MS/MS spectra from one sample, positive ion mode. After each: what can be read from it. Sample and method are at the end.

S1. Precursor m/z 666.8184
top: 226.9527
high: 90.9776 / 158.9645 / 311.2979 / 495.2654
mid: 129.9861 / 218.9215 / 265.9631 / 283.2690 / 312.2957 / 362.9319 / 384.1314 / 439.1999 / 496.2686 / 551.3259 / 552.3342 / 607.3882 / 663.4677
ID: Likely inorganic or metal-containing ion. A better scan would help confirm this. Estimated probability 0.77. RT 678 s.

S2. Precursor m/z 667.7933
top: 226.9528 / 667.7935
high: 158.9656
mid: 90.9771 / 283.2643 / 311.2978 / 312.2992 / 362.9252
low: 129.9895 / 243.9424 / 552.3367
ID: Likely inorganic or metal-containing ion. Estimated probability 0.80. RT 678 s.

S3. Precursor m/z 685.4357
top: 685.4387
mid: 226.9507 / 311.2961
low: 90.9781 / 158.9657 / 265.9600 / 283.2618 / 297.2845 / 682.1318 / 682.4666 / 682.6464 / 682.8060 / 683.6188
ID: Ion formula C42H63NaO4P+; adduct and structure open. This ion alone may not settle the call. RT 678 s.

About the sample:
Sample origin: Mus musculus
Instrument: impact
Preparation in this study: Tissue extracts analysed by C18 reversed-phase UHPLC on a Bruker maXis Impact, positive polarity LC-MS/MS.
Run details: material: vagina; method: C18 RP-UHPLC positive maXis Impact; treatment: Trichomonas colonization
